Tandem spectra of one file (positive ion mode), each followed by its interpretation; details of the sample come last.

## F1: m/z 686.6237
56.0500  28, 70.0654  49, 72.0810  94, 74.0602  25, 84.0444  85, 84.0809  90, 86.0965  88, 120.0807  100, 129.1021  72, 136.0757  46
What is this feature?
Low-mass fragments fit 136.0757 C8H10NO+, 129.1021 C6H13N2O+, 120.0807 C8H10N+, 86.0965 C5H12N+, 84.0809 C5H10N+, 84.0444 C4H6NO+, 74.0602 C3H8NO+, 72.0810 C4H10N+, 70.0654 C4H8N+, 56.0500 C3H6N+. Formula candidates: C48H80NO+ (73% of fragment height). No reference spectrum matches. Retention 241 s.

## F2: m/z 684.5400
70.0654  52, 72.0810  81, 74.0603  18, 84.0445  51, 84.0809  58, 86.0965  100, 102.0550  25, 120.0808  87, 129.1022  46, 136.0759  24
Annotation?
Low-mass fragments fit 136.0759 C8H10NO+, 129.1022 C6H13N2O+, 120.0808 C8H10N+, 102.0550 C4H8NO2+, 86.0965 C5H12N+, 84.0809 C5H10N+, 84.0445 C4H6NO+, 74.0603 C3H8NO+, 72.0810 C4H10N+, 70.0654 C4H8N+. Formula: undetermined. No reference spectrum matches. Retention 256 s.

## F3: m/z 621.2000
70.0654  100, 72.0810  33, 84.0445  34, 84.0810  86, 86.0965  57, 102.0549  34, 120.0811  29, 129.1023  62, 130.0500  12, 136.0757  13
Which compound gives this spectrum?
Low-mass fragments fit 136.0757 C8H10NO+, 130.0500 C5H8NO3+, 129.1023 C6H13N2O+, 120.0811 C8H10N+, 102.0549 C4H8NO2+, 86.0965 C5H12N+, 84.0810 C5H10N+, 84.0445 C4H6NO+, 72.0810 C4H10N+, 70.0654 C4H8N+. Formula candidates: C21H37N2O19+ (86% of fragment height). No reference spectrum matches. Retention 187 s.

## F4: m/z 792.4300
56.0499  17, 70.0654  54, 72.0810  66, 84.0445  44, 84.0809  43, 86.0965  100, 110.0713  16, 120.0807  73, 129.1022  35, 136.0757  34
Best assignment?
Low-mass fragments fit 136.0757 C8H10NO+, 129.1022 C6H13N2O+, 120.0807 C8H10N+, 110.0713 C5H8N3+, 86.0965 C5H12N+, 84.0809 C5H10N+, 84.0445 C4H6NO+, 72.0810 C4H10N+, 70.0654 C4H8N+, 56.0499 C3H6N+. Formula: undetermined. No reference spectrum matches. Retention 314 s.

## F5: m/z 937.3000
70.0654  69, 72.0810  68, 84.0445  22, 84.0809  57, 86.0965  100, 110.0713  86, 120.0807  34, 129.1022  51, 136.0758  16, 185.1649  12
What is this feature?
Low-mass fragments fit 136.0758 C8H10NO+, 129.1022 C6H13N2O+, 120.0807 C8H10N+, 110.0713 C5H8N3+, 86.0965 C5H12N+, 84.0809 C5H10N+, 84.0445 C4H6NO+, 72.0810 C4H10N+, 70.0654 C4H8N+. Formula: undetermined. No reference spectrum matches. Retention 269 s.

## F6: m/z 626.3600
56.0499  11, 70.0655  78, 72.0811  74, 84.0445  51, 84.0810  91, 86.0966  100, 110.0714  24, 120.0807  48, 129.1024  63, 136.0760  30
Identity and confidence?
Low-mass fragments fit 136.0760 C8H10NO+, 129.1024 C6H13N2O+, 120.0807 C8H10N+, 110.0714 C5H8N3+, 86.0966 C5H12N+, 84.0810 C5H10N+, 84.0445 C4H6NO+, 72.0811 C4H10N+, 70.0655 C4H8N+, 56.0499 C3H6N+. Formula: undetermined. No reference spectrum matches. Retention 257 s.

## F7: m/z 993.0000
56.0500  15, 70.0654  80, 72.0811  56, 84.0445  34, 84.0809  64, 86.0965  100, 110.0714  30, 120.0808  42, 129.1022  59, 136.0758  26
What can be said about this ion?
Low-mass fragments fit 136.0758 C8H10NO+, 129.1022 C6H13N2O+, 120.0808 C8H10N+, 110.0714 C5H8N3+, 86.0965 C5H12N+, 84.0809 C5H10N+, 84.0445 C4H6NO+, 72.0811 C4H10N+, 70.0654 C4H8N+, 56.0500 C3H6N+. Formula: undetermined. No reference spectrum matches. Retention 275 s.

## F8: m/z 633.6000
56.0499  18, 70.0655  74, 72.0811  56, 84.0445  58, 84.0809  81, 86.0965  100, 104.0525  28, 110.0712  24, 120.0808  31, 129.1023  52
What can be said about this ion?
Low-mass fragments fit 129.1023 C6H13N2O+, 120.0808 C8H10N+, 110.0712 C5H8N3+, 86.0965 C5H12N+, 84.0809 C5H10N+, 84.0445 C4H6NO+, 72.0811 C4H10N+, 70.0655 C4H8N+, 56.0499 C3H6N+. Formula: undetermined. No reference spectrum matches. Retention 216 s.

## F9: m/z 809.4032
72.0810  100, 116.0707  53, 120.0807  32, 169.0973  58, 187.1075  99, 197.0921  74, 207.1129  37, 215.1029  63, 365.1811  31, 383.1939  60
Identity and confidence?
Tentative composition C34H58N8NaO13+. This ion alone may not settle the call. Retention 186 s.
Assigned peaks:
- 215.1029 C9H15N2O4+
- 207.1129 C11H15N2O2+
- 197.0921 C9H13N2O3+
- 187.1075 C8H15N2O3+
- 169.0973 C8H13N2O2+
- 120.0807 C8H10N+
- 116.0707 C5H10NO2+
- 72.0810 C4H10N+

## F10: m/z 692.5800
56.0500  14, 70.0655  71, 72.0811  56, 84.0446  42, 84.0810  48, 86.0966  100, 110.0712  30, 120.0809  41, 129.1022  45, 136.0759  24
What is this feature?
Low-mass fragments fit 136.0759 C8H10NO+, 129.1022 C6H13N2O+, 120.0809 C8H10N+, 110.0712 C5H8N3+, 86.0966 C5H12N+, 84.0810 C5H10N+, 84.0446 C4H6NO+, 72.0811 C4H10N+, 70.0655 C4H8N+, 56.0500 C3H6N+. Formula: undetermined. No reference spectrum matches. Retention 272 s.

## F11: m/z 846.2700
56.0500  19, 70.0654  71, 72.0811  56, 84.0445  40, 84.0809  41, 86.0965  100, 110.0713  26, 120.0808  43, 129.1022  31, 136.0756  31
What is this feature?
Low-mass fragments fit 136.0756 C8H10NO+, 129.1022 C6H13N2O+, 120.0808 C8H10N+, 110.0713 C5H8N3+, 86.0965 C5H12N+, 84.0809 C5H10N+, 84.0445 C4H6NO+, 72.0811 C4H10N+, 70.0654 C4H8N+, 56.0500 C3H6N+. Formula: undetermined. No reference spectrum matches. Retention 319 s.

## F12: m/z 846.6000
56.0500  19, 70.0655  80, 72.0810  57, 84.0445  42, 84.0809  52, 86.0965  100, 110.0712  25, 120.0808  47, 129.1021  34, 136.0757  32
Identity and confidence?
Low-mass fragments fit 136.0757 C8H10NO+, 120.0808 C8H10N+, 110.0712 C5H8N3+, 86.0965 C5H12N+, 84.0809 C5H10N+, 84.0445 C4H6NO+, 72.0810 C4H10N+, 70.0655 C4H8N+, 56.0500 C3H6N+. Formula: undetermined. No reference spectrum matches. Retention 324 s.

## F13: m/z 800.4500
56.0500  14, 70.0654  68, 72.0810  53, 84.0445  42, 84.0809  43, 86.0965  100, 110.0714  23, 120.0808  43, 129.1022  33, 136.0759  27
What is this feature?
Low-mass fragments fit 136.0759 C8H10NO+, 129.1022 C6H13N2O+, 120.0808 C8H10N+, 110.0714 C5H8N3+, 86.0965 C5H12N+, 84.0809 C5H10N+, 84.0445 C4H6NO+, 72.0810 C4H10N+, 70.0654 C4H8N+, 56.0500 C3H6N+. Formula: undetermined. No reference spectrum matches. Retention 298 s.

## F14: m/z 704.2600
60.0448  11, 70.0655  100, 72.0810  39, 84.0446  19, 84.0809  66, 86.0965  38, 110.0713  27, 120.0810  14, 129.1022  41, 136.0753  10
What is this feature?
Low-mass fragments fit 129.1022 C6H13N2O+, 120.0810 C8H10N+, 110.0713 C5H8N3+, 86.0965 C5H12N+, 84.0809 C5H10N+, 84.0446 C4H6NO+, 72.0810 C4H10N+, 70.0655 C4H8N+, 60.0448 C2H6NO+. Formula: undetermined. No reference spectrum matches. Retention 206 s.

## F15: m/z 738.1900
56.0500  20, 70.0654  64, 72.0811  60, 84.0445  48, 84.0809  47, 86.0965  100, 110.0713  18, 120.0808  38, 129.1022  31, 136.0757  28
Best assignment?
Low-mass fragments fit 136.0757 C8H10NO+, 129.1022 C6H13N2O+, 120.0808 C8H10N+, 110.0713 C5H8N3+, 86.0965 C5H12N+, 84.0809 C5H10N+, 84.0445 C4H6NO+, 72.0811 C4H10N+, 70.0654 C4H8N+, 56.0500 C3H6N+. Formula: undetermined. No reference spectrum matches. Retention 293 s.

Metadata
Organism: Mus musculus
Instrument: Q Exactive
Preparation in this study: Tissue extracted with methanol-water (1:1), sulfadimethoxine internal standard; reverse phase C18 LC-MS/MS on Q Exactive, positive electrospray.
Material: ileum
Method: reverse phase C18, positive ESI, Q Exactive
Extract: methanol-water (1:1)
Title: ABX 3D Mouse Plates 1-16
Keywords: 3DMouse
